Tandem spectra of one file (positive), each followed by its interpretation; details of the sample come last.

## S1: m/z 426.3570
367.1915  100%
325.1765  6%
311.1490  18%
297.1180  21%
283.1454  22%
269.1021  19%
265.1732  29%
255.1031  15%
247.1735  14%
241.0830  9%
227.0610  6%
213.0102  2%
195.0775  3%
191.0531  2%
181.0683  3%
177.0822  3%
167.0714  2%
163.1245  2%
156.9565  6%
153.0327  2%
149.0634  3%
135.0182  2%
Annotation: The ion is C25H48NO4+. This scan alone may not settle the call. Some main peaks are unassigned, so the spectrum may be mixed. Observed at 7.5 min.

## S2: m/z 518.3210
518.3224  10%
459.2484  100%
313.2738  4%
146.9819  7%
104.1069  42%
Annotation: Likely the lipid LPC 16:0 (C24H50NO7P, [M+Na]+). Confidence 0.73. Observed at 7.5 min.
Fragment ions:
- 518.3224: C24H50NNaO7P+ (precursor)
- 459.2484: C21H41NaO7P+ (C3H9N lost)
- 313.2738: C19H37O3+
- 146.9819: C2H5NaO4P+
- 104.1069: C5H14NO+

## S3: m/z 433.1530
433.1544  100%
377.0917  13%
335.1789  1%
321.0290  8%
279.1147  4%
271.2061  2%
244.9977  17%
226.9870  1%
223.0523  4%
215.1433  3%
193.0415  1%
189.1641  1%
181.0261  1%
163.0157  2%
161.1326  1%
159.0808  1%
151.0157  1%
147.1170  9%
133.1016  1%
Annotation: Neutral losses: C4H8 to 377.0917. Small ions: 161.1326 C12H17+, 147.1170 C11H15+. Ranked ion formulas (unconfirmed): C24H27NaO4P+ (score 0.30, explains 97%). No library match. Observed at 7.6 min.

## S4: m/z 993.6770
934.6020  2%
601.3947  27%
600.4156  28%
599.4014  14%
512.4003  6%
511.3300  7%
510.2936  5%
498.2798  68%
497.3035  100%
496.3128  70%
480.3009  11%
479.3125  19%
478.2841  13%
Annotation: Tentative composition C48H101N2O14P2+. What was isolated is the M+2 isotope of that ion. Confidence 0.75. Observed at 7.6 min.

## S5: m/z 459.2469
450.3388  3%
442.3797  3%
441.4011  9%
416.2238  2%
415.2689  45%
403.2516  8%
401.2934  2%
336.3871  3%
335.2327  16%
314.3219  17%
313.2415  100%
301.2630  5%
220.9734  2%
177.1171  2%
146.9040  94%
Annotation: Tentative composition C21H41NaO7P+. This scan alone may not settle the call. Observed at 7.6 min.

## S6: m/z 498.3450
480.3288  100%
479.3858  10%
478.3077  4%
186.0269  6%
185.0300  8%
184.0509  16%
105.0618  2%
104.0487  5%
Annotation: Tentative composition C24H51NO7P+. What was isolated is the M+2 isotope of that ion. Observed at 7.7 min.

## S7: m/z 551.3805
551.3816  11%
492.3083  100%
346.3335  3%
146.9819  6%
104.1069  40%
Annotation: Neutral losses: C3H9N to 492.3083. Small ions: 104.1069 C5H14NO+. Possible markers: 104.1069 (choline). No formula scored well. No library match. Observed at 7.7 min.

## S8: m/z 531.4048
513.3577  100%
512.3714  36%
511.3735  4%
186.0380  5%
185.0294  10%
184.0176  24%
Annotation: Tentative composition C33H55O5+. This scan alone may not settle the call. Some main peaks are unassigned, so the spectrum may be mixed. Observed at 7.7 min.

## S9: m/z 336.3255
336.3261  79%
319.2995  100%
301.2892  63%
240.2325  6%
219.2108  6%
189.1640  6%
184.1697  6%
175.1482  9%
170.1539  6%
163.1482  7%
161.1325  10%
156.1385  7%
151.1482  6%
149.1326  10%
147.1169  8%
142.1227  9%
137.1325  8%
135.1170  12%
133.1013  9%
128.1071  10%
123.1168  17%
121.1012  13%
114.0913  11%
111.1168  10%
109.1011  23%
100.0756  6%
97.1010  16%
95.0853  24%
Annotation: The ion is C22H42NO+. Confidence 0.99. Observed at 7.7 min.
Fragment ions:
- 336.3261: C22H42NO+ (precursor)
- 319.2995: C22H39O+ (NH3 lost)
- 301.2892: C22H37+ (H2O + NH3 lost)
- 240.2325: C15H30NO+ (C7H12 lost)
- 219.2108: C16H27+
- 184.1697: C11H22NO+
- 175.1482: C13H19+
- 170.1539: C10H20NO+
- 163.1482: C12H19+
- 161.1325: C12H17+
- 156.1385: C9H18NO+
- 151.1482: C11H19+
- 149.1326: C11H17+
- 147.1169: C11H15+
- 142.1227: C8H16NO+
- 137.1325: C10H17+
- 135.1170: C10H15+
- 133.1013: C10H13+
- 128.1071: C7H14NO+
- 123.1168: C9H15+
- 121.1012: C9H13+
- 114.0913: C6H12NO+
- 111.1168: C8H15+
- 109.1011: C8H13+
- 100.0756: C5H10NO+
- 97.1010: C7H13+
- 95.0853: C7H11+

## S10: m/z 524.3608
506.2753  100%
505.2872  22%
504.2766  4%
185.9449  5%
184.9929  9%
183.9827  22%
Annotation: The ion is C26H53NO7P+. What was isolated is the M+2 isotope of that ion. Observed at 7.7 min.

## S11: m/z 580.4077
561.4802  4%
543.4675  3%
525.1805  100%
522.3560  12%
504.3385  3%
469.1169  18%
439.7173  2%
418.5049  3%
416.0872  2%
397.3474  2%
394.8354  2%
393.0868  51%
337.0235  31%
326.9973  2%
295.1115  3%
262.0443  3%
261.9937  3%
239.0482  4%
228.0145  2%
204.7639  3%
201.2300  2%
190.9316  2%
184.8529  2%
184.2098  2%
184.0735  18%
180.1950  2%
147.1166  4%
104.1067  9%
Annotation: Tentative composition C28H59N3O7P+. This scan alone may not settle the call. Some main peaks are unassigned, so the spectrum may be mixed. Observed at 7.8 min.

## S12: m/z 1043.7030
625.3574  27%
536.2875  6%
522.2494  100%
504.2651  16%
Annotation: The ion is C52H105N2O14P2+. This scan alone may not settle the call. Some main peaks are unassigned, so the spectrum may be mixed. Observed at 7.8 min.

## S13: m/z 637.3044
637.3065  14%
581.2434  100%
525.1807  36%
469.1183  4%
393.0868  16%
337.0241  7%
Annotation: Tentative composition C33H51O8P2+. Another ion of the same compound would help confirm this. Confidence 0.63. Observed at 7.8 min.
Fragment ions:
- 637.3065: C33H51O8P2+ (precursor)
- 581.2434: C29H43O8P2+ (C4H8 lost)
- 525.1807: C25H35O8P2+
- 469.1183: C21H27O8P2+
- 393.0868: C15H23O8P2+
- 337.0241: C11H15O8P2+

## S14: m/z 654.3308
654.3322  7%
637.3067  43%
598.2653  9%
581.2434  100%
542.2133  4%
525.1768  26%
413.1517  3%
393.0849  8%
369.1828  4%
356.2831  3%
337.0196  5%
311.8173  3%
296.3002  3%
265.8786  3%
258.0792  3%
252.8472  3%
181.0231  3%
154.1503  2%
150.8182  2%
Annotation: Tentative composition C33H54NO8P2+. Confidence 0.58. Observed at 7.8 min.
Fragment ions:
- 654.3322: C33H54NO8P2+ (precursor)
- 637.3067: C33H51O8P2+ (NH3 lost)
- 581.2434: C29H43O8P2+ (C4H11N lost)
- 393.0849: C15H23O8P2+
- 369.1828: C19H30O5P+
Chance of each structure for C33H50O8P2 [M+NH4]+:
- 33% CC(C)(C)c1ccc(OP2(=O)OCC3(CO2)COP(=O)(Oc2ccc(C(C)(C)C)cc2C(C)(C)C)OC3)c(C(C)(C)C)c1
- 67% none of these

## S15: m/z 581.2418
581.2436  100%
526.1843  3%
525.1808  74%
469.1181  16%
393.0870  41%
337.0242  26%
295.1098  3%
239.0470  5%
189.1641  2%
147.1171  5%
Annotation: Neutral losses: C4H8 to 525.1808. Small ions: 147.1171 C11H15+. No formula scored well. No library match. Observed at 7.9 min.

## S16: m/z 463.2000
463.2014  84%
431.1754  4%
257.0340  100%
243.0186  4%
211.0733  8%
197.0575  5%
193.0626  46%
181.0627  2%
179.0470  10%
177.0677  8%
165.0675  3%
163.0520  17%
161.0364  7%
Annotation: Ranked ion formulas (unconfirmed): C21H37O7P2+ (score 0.37, explains 100%). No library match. Observed at 7.9 min.

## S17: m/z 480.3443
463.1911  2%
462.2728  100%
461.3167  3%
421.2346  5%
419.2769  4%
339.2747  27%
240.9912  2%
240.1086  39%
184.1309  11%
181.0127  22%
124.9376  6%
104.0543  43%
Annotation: Tentative composition C24H51NO6P+. This scan alone may not settle the call. Observed at 8.1 min.

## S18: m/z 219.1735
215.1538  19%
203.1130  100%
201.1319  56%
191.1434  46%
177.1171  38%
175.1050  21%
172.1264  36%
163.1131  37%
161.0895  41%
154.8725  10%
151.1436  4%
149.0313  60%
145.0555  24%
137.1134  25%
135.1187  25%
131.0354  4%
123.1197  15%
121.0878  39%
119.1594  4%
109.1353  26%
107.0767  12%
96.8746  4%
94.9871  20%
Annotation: Tentative composition C15H23O+. This scan alone may not settle the call. Some main peaks are unassigned, so the spectrum may be mixed. Observed at 8.2 min.

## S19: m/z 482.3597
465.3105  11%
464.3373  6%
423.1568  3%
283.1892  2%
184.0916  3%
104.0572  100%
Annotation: The ion is C24H53NO6P+. This scan alone may not settle the call. Some main peaks are unassigned, so the spectrum may be mixed. Observed at 8.2 min.

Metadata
Organism or sample type: Homo sapiens
Acquired on: LTQ Velos ETD
This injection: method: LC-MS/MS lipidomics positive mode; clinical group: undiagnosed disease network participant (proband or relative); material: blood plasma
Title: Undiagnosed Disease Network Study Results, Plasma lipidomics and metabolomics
